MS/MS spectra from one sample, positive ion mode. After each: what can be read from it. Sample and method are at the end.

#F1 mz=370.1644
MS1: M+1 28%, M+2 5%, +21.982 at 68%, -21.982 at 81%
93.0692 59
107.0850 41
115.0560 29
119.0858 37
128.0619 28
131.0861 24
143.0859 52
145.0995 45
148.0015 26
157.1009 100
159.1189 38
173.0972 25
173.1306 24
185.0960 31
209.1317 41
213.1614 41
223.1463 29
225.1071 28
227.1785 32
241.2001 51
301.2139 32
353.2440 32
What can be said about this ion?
Low-mass fragments fit 157.1009 C12H13+, 143.0859 C11H11+, 131.0861 C10H11+, 119.0858 C9H11+, 107.0850 C8H11+. RT = 7.7 min CE 15.

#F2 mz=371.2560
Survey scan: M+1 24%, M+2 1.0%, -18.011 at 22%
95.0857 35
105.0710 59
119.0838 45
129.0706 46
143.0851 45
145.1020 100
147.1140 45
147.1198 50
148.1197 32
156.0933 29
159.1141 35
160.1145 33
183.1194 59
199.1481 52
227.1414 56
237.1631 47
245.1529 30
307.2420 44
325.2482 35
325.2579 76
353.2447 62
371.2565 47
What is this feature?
The ion is C24H35O3+. RT = 7.8 min CE 15.

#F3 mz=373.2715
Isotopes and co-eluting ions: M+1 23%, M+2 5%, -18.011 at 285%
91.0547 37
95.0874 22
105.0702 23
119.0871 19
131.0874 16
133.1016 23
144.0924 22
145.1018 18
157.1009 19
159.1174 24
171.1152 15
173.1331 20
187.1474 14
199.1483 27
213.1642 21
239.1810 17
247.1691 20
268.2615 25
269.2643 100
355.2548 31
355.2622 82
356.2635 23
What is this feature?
The ion is C24H37O3+. Class: Steroids and steroid derivatives. (p = 0.97). RT = 8.0 min CE 15.
Peaks: 91.0547 C7H7+; 105.0702 C8H9+; 133.1016 C10H13+; 144.0924 C11H12+•; 145.1018 C11H13+; 157.1009 C12H13+; 159.1174 C12H15+; 173.1331 C13H17+; 187.1474 C14H19+; 199.1483 C15H19+; 213.1642 C16H21+; 247.1691 C16H23O2+; 355.2622 C24H35O2+

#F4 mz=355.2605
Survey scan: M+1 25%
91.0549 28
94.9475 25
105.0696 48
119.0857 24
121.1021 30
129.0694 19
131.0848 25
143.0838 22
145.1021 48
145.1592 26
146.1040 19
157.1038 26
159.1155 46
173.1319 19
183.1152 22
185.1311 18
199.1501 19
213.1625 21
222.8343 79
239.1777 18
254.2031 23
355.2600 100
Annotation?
Best ion formula, uncertain: C24H35O2+. (p = 0.63). RT = 8.0 min CE 15.
Peaks: 91.0549 C7H7+; 105.0696 C8H9+; 119.0857 C9H11+; 121.1021 C9H13+; 129.0694 C10H9+; 131.0848 C10H11+; 145.1021 C11H13+; 145.1592 C9H21O+; 159.1155 C12H15+; 173.1319 C13H17+; 183.1152 C14H15+; 185.1311 C14H17+; 213.1625 C16H21+; 239.1777 C18H23+; 254.2031 C19H26+•; 355.2600 C24H35O2+ (precursor)

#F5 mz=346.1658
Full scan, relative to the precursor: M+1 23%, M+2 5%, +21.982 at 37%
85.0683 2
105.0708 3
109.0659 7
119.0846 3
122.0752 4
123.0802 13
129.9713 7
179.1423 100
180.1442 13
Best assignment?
Best ion formula, uncertain: C16H28NO5S+. (p = 0.54). RT = 8.0 min CE 15.
Peaks: 123.0802 C8H11O+; 179.1423 C12H19O+

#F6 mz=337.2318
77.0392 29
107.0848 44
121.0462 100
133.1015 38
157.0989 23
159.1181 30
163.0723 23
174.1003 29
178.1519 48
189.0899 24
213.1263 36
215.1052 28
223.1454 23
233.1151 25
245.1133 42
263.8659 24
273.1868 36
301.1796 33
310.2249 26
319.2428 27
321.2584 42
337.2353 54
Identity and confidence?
Low-mass fragments fit 133.1015 C10H13+, 77.0392 C6H5+. The spectrum may be mixed. RT = 8.0 min CE 15.

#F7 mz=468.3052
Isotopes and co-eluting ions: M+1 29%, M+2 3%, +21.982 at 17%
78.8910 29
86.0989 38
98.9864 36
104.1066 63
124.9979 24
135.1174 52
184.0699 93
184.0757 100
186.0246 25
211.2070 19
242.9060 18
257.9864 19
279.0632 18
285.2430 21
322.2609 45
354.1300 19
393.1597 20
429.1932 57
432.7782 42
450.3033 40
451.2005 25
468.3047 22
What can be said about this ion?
Best ion formula, uncertain: C22H47NO7P+. RT = 8.1 min CE 15.

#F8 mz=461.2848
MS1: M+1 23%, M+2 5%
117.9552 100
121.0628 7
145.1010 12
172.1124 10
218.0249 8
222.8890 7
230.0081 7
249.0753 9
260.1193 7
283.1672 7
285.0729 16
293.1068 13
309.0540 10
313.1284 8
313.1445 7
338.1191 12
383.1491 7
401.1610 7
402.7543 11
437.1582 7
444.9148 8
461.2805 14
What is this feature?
Low-mass fragments fit 172.1124 C12H14N+, 145.1010 C11H13+. RT = 8.2 min CE 15.

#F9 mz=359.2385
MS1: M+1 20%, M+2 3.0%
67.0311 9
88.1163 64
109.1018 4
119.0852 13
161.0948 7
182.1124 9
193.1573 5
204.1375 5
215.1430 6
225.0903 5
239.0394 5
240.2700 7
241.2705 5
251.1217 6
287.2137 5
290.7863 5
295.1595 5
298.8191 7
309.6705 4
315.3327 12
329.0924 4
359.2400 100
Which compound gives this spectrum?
Low-mass fragments fit 119.0852 C9H11+, 109.1018 C8H13+. RT = 8.3 min CE 15.

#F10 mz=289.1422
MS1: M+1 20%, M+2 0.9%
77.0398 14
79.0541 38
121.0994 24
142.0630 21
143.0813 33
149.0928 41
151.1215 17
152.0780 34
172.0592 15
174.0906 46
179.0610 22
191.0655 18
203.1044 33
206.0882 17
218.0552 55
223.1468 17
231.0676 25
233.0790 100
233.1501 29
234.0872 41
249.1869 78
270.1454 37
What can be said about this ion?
Best ion formula, uncertain: C17H21O4+. Some main peaks are unassigned, so the spectrum may be mixed. RT = 8.3 min CE 15.

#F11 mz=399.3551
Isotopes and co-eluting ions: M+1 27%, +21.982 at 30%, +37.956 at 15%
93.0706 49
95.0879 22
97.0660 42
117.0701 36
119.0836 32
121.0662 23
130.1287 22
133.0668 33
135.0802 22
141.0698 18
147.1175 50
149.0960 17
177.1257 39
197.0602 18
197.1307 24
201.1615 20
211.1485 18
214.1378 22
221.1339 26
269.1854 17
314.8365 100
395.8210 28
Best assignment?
Low-mass fragments fit 147.1175 C11H15+, 141.0698 C11H9+, 117.0701 C9H9+, 93.0706 C7H9+. RT = 8.5 min CE 15.

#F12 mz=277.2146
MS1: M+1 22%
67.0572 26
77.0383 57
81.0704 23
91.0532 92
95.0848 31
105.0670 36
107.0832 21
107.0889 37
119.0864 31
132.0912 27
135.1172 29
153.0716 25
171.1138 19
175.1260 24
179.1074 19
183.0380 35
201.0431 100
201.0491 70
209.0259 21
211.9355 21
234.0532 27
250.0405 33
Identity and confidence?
Best ion formula, uncertain: C18H29O2+. Some main peaks are unassigned, so the spectrum may be mixed. RT = 8.6 min CE 15.

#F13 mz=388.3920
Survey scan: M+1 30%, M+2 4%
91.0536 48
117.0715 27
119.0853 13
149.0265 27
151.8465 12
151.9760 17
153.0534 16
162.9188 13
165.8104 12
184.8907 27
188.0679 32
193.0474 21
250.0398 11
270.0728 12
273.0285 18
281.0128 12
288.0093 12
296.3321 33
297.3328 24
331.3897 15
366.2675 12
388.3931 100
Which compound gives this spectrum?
Best ion formula, uncertain: C27H50N+. Some main peaks are unassigned, so the spectrum may be mixed. RT = 8.6 min CE 15.

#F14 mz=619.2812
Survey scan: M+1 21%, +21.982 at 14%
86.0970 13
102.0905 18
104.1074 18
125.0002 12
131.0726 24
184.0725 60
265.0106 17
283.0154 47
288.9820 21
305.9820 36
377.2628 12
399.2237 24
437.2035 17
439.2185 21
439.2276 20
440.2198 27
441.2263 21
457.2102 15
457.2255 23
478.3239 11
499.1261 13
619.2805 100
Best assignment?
Mass differences fit C6H12O6 to 439.2185. Low-mass fragments fit 104.1074 C5H14NO+, 86.0970 C5H12N+. Commonly read as 104.1074 (choline), though other structures fit. RT = 8.6 min CE 15.

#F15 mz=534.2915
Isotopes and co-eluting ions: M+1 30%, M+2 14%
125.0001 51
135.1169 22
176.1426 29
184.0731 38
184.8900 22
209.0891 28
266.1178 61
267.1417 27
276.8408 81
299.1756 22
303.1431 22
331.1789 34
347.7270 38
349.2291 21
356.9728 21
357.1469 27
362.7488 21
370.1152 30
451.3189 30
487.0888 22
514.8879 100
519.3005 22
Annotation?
The ion is C24H50KNO7P+. This ion alone may not settle the call. RT = 8.7 min CE 15.

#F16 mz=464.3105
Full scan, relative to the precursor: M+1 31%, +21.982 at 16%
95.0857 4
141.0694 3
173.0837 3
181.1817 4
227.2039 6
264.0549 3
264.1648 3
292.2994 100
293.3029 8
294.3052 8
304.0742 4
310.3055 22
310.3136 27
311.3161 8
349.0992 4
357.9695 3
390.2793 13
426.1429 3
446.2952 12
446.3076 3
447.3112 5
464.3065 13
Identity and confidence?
A weak lead: LPE O-18:2, C23H46NO6P, [M+H]+. This spectrum alone may not be enough to confirm it. (p = 0.54). RT = 8.9 min CE 15.
Peaks: 292.2994 C20H38N+

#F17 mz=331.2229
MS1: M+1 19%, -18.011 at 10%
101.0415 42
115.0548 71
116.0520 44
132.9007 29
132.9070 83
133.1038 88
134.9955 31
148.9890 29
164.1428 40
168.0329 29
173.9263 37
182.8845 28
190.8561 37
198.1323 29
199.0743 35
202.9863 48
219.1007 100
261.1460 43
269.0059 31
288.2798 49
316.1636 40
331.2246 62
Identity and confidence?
Low-mass fragments fit 164.1428 C11H18N+, 115.0548 C9H7+. RT = 9.1 min CE 15.

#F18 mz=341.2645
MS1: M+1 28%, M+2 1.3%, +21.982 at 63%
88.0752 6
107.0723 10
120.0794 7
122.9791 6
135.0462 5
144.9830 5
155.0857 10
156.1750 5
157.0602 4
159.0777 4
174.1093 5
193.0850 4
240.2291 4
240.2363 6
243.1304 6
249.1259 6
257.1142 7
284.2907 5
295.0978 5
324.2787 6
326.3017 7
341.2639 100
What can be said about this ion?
Low-mass fragments fit 156.1750 C10H22N+, 88.0752 C4H10NO+. RT = 9.2 min CE 15.

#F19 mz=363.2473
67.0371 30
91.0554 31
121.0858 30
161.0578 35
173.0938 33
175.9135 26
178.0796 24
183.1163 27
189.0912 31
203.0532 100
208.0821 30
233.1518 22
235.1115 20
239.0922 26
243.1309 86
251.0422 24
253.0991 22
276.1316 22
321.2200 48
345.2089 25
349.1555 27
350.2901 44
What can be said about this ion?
Low-mass fragments fit 121.0858 C5H13O3+. The spectrum may be mixed. RT = 9.2 min CE 15.

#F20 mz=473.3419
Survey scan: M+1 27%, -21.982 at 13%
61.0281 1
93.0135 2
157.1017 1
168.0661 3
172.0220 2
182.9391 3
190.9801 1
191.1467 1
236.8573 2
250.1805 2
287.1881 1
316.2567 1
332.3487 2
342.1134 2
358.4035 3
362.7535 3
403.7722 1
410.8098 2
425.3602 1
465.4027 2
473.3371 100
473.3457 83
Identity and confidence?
Low-mass fragments fit 157.1017 C12H13+, 61.0281 C2H5O2+. RT = 9.3 min CE 15.

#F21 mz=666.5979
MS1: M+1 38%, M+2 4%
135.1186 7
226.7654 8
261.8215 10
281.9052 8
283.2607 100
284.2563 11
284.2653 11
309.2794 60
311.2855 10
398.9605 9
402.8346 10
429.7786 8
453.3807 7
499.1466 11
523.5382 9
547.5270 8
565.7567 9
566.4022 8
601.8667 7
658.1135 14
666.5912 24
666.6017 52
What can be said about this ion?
Best ion formula, uncertain: C41H80NO5+. (p = 0.59). RT = 9.3 min CE 15.
Peaks: 283.2607 C18H35O2+; 284.2563 C17H34NO2+; 309.2794 C20H37O2+; 547.5270 C40H67+; 666.6017 C41H80NO5+ (precursor)

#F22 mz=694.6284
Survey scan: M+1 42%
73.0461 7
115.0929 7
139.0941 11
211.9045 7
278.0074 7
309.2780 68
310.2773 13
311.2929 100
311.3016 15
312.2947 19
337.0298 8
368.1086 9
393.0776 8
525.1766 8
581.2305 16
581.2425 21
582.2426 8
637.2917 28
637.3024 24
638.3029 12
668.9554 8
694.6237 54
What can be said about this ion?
Ranked ion formulas (unconfirmed): C43H84NO5+ (score 0.27, explains 33%). RT = 9.4 min CE 15.

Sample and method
Mass spectrometer: Waters SYNAPT G2-S
